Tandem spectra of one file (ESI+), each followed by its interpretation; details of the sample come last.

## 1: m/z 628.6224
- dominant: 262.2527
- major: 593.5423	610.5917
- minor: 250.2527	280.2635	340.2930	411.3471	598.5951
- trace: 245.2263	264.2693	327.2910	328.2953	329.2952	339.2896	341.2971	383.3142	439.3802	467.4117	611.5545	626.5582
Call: Tentative formulas, best first: C39H82NO4+ 0.21. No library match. RT 8.2 min.

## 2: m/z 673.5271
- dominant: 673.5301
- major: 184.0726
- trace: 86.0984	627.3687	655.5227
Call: C37H74N2O6P+; most likely C37H73N2O6P as [M+H]+. No structure assigned. (p = 0.72). RT 4.6 min.
Annotated peaks: 184.0726 C5H15NO4P+ | 673.5301 precursor

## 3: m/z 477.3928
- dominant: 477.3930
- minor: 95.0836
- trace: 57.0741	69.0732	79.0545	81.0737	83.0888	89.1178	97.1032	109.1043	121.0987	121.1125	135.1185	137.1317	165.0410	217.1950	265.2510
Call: Fragments with one fitting formula: 137.1317 C10H17+, 79.0545 C6H7+. No confident formula. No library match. RT 9.9 min.

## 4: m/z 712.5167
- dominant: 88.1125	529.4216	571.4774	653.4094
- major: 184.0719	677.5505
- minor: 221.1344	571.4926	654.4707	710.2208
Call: Neutral losses: C2H8NO4P to 571.4926. Fragments with one fitting formula: 88.1125 C5H14N+. No confident formula. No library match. RT 5.0 min.

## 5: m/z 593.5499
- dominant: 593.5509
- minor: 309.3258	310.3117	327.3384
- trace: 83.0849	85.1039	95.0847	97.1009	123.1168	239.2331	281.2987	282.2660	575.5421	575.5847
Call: Fragments with one fitting formula: 123.1168 C9H15+, 97.1009 C7H13+, 83.0849 C6H11+. No confident formula. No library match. RT 8.6 min.

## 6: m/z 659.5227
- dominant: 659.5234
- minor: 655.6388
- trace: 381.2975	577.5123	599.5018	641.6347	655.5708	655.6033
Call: Tentative composition C39H72NaO6+. RT 8.5 min.

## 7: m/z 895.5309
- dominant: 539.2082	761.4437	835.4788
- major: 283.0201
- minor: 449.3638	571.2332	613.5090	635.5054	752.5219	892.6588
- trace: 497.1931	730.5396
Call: Tentative composition C46H81NaO13P+. RT 5.6 min.

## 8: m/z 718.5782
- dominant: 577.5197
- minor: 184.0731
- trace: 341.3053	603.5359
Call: Probably PC O-32:1, C40H80NO7P, as [M+H]+. A better scan would help confirm this. (p = 0.86). RT 7.0 min.
Annotated peaks: 184.0731 C5H15NO4P+ | 577.5197 C37H69O4+ loss of C3H12NO3P

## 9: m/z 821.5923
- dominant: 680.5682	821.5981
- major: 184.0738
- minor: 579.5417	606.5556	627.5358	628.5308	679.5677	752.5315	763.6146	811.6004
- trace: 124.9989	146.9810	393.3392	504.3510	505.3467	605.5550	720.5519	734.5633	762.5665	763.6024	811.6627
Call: Tentative composition C47H83NO8P+. What was isolated is the M+1 isotope of that ion. (p = 0.51). RT 7.4 min.

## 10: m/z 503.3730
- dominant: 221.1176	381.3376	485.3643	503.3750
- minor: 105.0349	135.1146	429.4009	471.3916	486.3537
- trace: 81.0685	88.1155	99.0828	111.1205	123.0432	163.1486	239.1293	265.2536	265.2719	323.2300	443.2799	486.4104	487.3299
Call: Tentative composition C31H51O5+. (p = 0.79). RT 5.0 min.
Annotated peaks: 123.0432 C7H7O2+ | 221.1176 C13H17O3+ | 381.3376 C24H45O3+ loss of C7H6O2 | 485.3643 C31H49O4+ loss of H2O | 503.3750 precursor

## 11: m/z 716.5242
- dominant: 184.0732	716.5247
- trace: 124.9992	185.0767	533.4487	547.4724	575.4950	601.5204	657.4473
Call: Tentative composition C39H75NO8P+. Class: Glycerophospholipids. A better scan would help confirm this. (p = 0.90). RT 5.7 min.
Annotated peaks: 184.0732 C5H15NO4P+ | 716.5247 precursor

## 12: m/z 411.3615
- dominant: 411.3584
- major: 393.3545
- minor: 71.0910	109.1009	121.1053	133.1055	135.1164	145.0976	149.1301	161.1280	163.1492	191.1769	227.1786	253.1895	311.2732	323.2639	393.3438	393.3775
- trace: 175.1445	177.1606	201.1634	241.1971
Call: Fragments with one fitting formula: 135.1164 C10H15+, 109.1009 C8H13+. No confident formula. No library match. RT 4.7 min.

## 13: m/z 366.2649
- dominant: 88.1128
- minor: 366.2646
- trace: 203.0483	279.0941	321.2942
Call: Tentative composition C21H36NO4+. (p = 0.78). RT 9.9 min.
Possible structures for C21H32O4 [M+NH4]+ (probability): 11% CC(=O)C1(O)CCC2C3CCC4CC(O)CCC4(C)C3C(=O)CC21C | 89% something else
Annotated peaks: 88.1128 C5H14N+ | 366.2646 precursor

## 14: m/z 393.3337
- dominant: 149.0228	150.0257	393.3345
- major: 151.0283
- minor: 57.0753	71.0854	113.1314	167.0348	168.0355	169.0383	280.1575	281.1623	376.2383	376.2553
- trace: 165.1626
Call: Fragments with one fitting formula: 113.1314 C8H17+, 71.0854 C5H11+. No confident formula. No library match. RT 5.2 min.

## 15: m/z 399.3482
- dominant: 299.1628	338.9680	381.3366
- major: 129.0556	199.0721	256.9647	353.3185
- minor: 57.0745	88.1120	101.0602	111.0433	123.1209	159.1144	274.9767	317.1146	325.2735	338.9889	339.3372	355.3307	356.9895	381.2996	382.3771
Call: Tentative composition C24H47O4+. RT 3.9 min.

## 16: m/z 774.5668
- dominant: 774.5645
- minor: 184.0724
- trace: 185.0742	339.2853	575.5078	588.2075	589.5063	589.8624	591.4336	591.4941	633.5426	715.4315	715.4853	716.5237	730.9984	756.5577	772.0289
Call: Tentative composition C42H81NO9P+. Class: Glycerophospholipids. (p = 0.78). RT 5.4 min.
Annotated peaks: 184.0724 C5H15NO4P+ | 591.4941 C37H67O5+ loss of C5H14NO4P | 633.5426 C40H73O5+ loss of C2H8NO4P | 715.4853 C39H72O9P+ loss of C3H9N | 716.5237 C39H75NO8P+ loss of C3H6O | 756.5577 C42H79NO8P+ loss of H2O | 774.5645 precursor

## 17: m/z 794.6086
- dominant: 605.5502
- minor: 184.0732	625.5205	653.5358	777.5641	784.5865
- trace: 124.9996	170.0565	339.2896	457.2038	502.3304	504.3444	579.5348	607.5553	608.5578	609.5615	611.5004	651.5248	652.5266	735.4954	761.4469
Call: Probably PC O-38:5, C46H84NO7P, as [M+H]+. (p = 0.73). RT 6.5 min.
Annotated peaks: 184.0732 C5H15NO4P+ | 605.5502 C39H73O4+ loss of C7H12NO3P

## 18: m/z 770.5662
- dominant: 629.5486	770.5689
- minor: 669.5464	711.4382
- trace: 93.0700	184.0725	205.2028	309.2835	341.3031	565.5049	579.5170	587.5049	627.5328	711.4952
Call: No confident formula. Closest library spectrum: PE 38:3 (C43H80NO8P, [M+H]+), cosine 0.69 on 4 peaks; too weak to name it. RT 8.4 min.

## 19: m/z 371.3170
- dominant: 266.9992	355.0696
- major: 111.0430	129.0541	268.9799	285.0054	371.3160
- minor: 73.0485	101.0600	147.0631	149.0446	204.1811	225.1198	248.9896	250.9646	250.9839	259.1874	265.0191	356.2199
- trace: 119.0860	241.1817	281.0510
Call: Ion formula C22H43O4+; adduct and structure open. RT 9.8 min.

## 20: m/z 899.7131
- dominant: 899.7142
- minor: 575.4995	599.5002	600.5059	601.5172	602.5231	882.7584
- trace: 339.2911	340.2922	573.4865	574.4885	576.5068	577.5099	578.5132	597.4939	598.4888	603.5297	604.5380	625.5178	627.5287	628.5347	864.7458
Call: Ion formula C57H96NaO6+; adduct and structure open. Class: Glycerolipids. Another ion of the same compound would help confirm this. (p = 0.98). RT 10.1 min.
Annotated peaks: 339.2911 C21H39O3+ | 603.5297 C37H72NaO4+ | 627.5287 C39H72NaO4+ | 899.7142 precursor

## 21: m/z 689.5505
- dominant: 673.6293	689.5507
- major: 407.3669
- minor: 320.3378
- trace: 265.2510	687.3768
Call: Ion formula C41H78KO5+; adduct and structure open. Another ion of the same compound would help confirm this. RT 8.9 min.

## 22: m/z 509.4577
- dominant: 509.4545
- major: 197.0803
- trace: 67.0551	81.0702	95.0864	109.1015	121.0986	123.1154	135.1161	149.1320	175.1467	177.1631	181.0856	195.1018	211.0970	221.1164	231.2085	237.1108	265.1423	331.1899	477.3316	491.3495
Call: Tentative formulas, best first: C32H61O4+ 0.74. If right, neutral C32H60O4, [M+H]+. If C32H61O4+: fragments: 195.1018 C11H15O3+, 181.0856 C10H13O3+, 177.1631 C13H21+, 149.1320 C11H17+, 135.1161 C10H15+, 109.1015 C8H13+, 95.0864 C7H11+. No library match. RT 10.0 min.

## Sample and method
Method: QTOF positive mode
Run type: pooled QC
Dataset: Metabolomics Workbench ST000685 - GNPS - Lipidomics analysis for human liver cell lines
